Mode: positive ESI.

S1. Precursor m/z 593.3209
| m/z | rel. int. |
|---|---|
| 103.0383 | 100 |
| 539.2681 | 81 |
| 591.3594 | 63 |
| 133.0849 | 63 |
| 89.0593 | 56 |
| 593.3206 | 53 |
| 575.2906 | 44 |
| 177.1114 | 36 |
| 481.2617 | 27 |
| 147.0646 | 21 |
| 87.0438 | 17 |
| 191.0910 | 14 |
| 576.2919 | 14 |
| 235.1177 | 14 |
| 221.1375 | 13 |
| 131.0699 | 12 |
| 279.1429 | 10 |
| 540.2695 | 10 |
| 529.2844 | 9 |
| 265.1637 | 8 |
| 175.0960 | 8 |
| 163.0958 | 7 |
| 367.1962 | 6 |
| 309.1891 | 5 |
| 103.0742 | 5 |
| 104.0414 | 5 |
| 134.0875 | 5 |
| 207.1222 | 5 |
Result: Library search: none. No confident formula. By mass alone: 131.0699 C6H11O3+, 103.0383 C4H7O3+, 89.0593 C4H9O2+, 87.0438 C4H7O2+. Commonly read as 89.0593 (polyethylene glycol unit), though other structures fit. Retention time: 3.0 min.

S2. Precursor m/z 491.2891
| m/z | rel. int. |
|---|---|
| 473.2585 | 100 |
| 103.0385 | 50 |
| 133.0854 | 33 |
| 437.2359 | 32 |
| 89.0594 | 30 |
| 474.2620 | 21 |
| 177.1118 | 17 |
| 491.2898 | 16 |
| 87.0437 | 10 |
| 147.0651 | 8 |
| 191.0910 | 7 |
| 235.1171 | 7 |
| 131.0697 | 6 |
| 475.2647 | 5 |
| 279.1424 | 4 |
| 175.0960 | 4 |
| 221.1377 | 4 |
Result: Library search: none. No confident formula. By mass alone: 133.0854 C6H13O3+, 103.0385 C4H7O3+, 89.0594 C4H9O2+, 87.0437 C4H7O2+. Commonly read as 133.0854 (polyethylene glycol unit), 89.0594 (polyethylene glycol unit), though other structures fit. Retention time: 2.7 min.

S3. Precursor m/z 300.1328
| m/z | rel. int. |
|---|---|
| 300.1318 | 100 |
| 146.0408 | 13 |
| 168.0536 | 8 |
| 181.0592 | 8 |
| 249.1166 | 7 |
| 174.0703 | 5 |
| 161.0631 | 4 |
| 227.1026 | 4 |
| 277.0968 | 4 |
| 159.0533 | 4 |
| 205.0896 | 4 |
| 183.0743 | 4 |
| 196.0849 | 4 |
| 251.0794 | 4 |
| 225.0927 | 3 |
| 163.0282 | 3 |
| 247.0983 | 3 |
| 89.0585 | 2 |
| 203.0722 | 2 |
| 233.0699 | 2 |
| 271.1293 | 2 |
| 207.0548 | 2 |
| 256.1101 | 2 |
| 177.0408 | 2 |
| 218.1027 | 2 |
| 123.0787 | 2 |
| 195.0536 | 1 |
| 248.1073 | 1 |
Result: Tentative composition C11H19ClN7O+. This scan alone may not settle the call. Retention time: 2.9 min.

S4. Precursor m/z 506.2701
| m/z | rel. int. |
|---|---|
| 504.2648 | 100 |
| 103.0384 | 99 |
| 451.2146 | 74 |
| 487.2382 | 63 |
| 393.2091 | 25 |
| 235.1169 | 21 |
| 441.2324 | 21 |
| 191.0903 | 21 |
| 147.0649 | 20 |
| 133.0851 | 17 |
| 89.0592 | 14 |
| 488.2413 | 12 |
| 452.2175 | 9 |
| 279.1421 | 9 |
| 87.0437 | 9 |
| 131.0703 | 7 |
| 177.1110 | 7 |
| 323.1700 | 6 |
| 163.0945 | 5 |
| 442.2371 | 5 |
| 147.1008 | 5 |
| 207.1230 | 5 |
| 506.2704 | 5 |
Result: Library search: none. No confident formula. By mass alone: 131.0703 C6H11O3+, 103.0384 C4H7O3+, 89.0592 C4H9O2+, 87.0437 C4H7O2+. Retention time: 2.8 min.

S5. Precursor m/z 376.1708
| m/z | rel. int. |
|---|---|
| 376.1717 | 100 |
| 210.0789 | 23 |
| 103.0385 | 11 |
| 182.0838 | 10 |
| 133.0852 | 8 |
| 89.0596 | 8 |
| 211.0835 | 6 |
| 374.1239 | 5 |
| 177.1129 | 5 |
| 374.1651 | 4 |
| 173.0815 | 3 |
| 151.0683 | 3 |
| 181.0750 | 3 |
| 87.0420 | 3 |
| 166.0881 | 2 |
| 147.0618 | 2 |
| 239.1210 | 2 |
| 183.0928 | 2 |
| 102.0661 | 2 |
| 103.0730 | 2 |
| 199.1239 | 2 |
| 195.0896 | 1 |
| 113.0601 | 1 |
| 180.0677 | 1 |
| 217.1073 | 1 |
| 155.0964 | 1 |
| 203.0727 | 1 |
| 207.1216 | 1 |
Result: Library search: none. No confident formula. By mass alone: 113.0601 C6H9O2+, 103.0385 C4H7O3+, 89.0596 C4H9O2+. Commonly read as 89.0596 (polyethylene glycol unit), though other structures fit. Retention time: 3.2 min.

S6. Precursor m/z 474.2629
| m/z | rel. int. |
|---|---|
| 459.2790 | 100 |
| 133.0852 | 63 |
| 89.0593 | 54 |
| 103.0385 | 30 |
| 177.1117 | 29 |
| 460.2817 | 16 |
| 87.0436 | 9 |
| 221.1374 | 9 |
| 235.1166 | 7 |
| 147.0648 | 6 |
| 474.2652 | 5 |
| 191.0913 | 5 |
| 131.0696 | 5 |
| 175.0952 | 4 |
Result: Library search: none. No confident formula. By mass alone: 103.0385 C4H7O3+, 89.0593 C4H9O2+, 87.0436 C4H7O2+. Commonly read as 89.0593 (polyethylene glycol unit), though other structures fit. Retention time: 2.7 min.

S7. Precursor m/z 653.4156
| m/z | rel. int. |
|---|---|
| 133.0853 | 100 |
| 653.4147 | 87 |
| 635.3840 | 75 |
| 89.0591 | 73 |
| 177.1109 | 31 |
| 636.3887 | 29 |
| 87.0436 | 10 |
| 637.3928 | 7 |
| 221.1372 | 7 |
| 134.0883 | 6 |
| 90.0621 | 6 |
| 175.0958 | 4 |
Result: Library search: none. No confident formula. By mass alone: 89.0591 C4H9O2+, 87.0436 C4H7O2+. Commonly read as 89.0591 (polyethylene glycol unit), though other structures fit. Retention time: 3.0 min.

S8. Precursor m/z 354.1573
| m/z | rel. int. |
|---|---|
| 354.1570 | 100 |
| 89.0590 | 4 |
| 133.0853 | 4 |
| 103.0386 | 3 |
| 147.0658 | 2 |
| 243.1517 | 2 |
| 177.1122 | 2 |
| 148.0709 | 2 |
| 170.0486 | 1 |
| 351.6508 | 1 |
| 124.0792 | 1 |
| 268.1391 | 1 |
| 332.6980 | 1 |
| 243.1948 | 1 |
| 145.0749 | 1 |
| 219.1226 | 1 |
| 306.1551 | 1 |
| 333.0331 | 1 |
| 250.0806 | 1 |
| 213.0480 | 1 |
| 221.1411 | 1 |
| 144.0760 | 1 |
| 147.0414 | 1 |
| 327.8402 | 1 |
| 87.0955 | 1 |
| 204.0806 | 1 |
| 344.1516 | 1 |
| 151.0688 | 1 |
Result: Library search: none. No confident formula. By mass alone: 145.0749 C9H9N2+, 144.0760 C5H10N3O2+, 103.0386 C4H7O3+, 89.0590 C4H9O2+. Commonly read as 89.0590 (polyethylene glycol unit), though other structures fit. Retention time: 3.1 min.

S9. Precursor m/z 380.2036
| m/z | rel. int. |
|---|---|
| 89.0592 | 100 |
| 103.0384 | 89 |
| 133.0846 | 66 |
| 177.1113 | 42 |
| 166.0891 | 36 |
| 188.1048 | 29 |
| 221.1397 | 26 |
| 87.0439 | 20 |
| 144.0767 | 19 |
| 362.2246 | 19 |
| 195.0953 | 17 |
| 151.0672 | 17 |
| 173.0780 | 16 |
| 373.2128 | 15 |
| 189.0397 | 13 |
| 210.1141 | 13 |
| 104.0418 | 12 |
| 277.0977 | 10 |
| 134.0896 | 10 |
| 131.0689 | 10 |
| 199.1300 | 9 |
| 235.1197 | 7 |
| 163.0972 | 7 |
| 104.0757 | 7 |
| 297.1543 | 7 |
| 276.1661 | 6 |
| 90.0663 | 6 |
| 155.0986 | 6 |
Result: Likely magnesium adduct ion: MgC17H30N3O5+. (p = 0.62). Retention time: 3.2 min.

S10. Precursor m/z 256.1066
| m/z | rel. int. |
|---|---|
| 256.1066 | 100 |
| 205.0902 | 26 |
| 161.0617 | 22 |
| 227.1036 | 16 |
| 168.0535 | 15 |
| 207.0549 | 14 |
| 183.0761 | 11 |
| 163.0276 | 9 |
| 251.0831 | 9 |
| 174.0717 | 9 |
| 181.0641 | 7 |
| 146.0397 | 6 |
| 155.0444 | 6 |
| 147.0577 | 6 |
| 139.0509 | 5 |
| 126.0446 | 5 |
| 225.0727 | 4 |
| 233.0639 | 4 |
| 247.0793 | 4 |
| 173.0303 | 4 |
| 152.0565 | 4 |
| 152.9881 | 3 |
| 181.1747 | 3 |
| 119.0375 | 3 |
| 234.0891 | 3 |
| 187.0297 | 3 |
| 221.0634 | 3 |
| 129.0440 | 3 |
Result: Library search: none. No confident formula. By mass alone: 129.0440 C8H5N2+. Retention time: 2.7 min.

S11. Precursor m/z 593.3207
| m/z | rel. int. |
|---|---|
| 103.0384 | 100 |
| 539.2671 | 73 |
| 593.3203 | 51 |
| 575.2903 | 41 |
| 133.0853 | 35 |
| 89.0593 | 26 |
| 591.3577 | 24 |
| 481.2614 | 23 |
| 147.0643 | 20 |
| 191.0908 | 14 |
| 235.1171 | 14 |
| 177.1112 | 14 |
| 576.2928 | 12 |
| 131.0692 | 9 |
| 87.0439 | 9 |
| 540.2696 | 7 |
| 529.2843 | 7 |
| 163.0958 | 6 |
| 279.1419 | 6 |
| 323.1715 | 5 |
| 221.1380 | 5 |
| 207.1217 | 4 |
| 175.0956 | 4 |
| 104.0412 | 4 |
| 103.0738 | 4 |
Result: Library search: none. No confident formula. By mass alone: 103.0384 C4H7O3+, 89.0593 C4H9O2+, 87.0439 C4H7O2+. Commonly read as 89.0593 (polyethylene glycol unit), though other structures fit. Retention time: 2.9 min.

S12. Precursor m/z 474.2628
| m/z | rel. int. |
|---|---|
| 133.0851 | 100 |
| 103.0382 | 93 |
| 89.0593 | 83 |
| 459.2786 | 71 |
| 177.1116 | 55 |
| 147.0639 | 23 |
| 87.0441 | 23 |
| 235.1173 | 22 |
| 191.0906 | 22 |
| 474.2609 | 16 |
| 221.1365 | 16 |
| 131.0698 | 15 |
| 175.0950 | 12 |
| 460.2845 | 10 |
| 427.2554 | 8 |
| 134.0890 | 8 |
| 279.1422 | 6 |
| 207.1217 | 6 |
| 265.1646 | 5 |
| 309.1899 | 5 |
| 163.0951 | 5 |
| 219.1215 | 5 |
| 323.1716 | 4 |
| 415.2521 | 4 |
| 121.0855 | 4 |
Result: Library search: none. Ranked ion formulas (unconfirmed): C22H40N3O6S+ (82% of fragment height). By mass alone: 131.0698 C6H11O3+, 103.0382 C4H7O3+, 89.0593 C4H9O2+, 87.0441 C4H7O2+. Commonly read as 89.0593 (polyethylene glycol unit), though other structures fit. Retention time: 2.7 min.

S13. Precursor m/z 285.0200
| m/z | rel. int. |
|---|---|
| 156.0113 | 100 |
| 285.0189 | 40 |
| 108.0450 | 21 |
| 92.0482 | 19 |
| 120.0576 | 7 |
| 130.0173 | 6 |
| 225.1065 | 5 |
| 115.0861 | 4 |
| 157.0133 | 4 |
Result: Tentatively Sulfaclozine, Nc1ccc(S(=O)(=O)Nc2cncc(Cl)n2)cc1 or a related isomer (C10H9ClN4O2S, [M+H]+). Likely class: Benzene and substituted derivatives. This scan alone may not settle the call. (p = 0.60). Retention time: 2.8 min.
Structure candidates for C10H9ClN4O2S [M+H]+, most likely first: Sulfachloropyridazine, Nc1ccc(S(=O)(=O)Nc2ccc(Cl)nn2)cc1 0.30; Sulfaclozine, Nc1ccc(S(=O)(=O)Nc2cncc(Cl)n2)cc1 0.30; something else 0.40
Peak formulas, by exact mass: 285.0189 precursor; 156.0113 C6H6NO2S+; 108.0450 C6H6NO+

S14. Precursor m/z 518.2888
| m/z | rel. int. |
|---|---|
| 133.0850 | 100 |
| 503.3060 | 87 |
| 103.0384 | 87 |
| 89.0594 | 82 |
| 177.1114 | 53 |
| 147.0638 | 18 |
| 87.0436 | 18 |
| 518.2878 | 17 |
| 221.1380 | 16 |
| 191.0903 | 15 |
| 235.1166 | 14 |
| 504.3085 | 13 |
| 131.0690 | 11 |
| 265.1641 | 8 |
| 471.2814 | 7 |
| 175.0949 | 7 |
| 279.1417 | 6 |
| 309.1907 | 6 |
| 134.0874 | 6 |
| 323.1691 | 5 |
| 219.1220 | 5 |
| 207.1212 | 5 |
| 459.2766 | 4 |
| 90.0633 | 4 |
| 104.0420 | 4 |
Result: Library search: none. No confident formula. By mass alone: 103.0384 C4H7O3+, 89.0594 C4H9O2+, 87.0436 C4H7O2+. Commonly read as 89.0594 (polyethylene glycol unit), though other structures fit. Retention time: 2.8 min.

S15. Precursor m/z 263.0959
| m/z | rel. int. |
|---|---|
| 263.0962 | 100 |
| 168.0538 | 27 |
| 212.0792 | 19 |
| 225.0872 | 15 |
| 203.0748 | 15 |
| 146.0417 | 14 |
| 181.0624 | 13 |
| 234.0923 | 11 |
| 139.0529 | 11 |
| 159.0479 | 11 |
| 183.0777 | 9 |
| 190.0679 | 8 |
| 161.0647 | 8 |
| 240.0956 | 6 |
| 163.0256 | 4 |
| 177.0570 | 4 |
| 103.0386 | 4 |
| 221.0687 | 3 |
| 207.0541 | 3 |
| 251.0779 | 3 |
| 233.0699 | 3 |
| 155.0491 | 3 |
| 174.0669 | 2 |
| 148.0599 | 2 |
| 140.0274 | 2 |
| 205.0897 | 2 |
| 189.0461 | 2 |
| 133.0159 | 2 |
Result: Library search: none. No confident formula. Precursor loses C2H4O2 to 203.0748. By mass alone: 103.0386 C4H7O3+. Retention time: 2.8 min.

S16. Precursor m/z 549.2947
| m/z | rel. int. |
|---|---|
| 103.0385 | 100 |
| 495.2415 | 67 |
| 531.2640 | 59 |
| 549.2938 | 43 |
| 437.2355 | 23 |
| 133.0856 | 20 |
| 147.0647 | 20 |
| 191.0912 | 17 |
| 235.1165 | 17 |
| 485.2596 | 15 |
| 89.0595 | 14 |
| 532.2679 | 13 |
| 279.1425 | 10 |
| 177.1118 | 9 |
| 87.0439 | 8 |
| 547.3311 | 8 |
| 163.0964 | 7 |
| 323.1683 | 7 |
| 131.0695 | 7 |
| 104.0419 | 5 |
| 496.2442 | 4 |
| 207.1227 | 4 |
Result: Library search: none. No confident formula. By mass alone: 133.0856 C6H13O3+, 103.0385 C4H7O3+, 89.0595 C4H9O2+, 87.0439 C4H7O2+. Commonly read as 133.0856 (polyethylene glycol unit), though other structures fit. Retention time: 2.9 min.

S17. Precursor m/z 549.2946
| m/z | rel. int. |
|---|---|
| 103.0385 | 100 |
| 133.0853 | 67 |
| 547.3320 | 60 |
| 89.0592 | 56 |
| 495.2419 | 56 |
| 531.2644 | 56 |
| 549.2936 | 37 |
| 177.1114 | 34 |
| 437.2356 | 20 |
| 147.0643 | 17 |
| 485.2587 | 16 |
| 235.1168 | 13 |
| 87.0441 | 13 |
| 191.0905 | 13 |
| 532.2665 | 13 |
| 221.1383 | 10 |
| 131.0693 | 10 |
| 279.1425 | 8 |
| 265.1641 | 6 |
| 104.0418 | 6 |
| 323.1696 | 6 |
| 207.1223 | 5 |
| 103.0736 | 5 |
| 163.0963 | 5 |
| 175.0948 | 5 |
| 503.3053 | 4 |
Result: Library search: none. No confident formula. By mass alone: 103.0385 C4H7O3+, 89.0592 C4H9O2+, 87.0441 C4H7O2+. Commonly read as 89.0592 (polyethylene glycol unit), though other structures fit. Retention time: 2.9 min.

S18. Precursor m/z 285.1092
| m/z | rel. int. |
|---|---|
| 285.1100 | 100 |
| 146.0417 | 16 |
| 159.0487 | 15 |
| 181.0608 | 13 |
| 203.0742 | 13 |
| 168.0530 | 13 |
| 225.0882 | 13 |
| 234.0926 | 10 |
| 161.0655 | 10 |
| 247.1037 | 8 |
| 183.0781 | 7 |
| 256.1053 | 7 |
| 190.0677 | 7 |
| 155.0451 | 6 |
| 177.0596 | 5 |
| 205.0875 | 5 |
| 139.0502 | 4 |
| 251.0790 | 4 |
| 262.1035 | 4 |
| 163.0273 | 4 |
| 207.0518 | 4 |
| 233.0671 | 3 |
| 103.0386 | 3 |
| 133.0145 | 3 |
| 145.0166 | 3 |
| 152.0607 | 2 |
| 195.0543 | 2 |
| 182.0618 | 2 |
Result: Tentative composition C15H18NaO4+. This scan alone may not settle the call. Retention time: 2.9 min.

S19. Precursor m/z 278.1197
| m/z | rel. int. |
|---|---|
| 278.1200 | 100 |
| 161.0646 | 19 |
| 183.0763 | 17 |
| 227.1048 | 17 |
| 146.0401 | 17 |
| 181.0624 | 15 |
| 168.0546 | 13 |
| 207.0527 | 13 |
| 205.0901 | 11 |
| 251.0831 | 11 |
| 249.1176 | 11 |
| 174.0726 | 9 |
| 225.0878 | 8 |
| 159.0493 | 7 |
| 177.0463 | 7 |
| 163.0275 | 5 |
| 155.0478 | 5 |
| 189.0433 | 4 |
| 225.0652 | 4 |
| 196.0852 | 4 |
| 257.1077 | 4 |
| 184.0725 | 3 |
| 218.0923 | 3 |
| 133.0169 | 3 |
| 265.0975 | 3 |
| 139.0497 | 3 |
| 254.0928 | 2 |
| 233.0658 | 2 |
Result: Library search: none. No confident formula. Retention time: 2.8 min.

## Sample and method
Species: Homo sapiens
Mass spectrometer: maXis impact HD
Study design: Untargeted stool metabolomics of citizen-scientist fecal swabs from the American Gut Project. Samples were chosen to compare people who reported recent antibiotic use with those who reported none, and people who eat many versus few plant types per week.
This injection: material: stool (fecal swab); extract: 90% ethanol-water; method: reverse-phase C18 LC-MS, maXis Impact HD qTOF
Project: American Gut Phase 1 - Metabolomics
MassIVE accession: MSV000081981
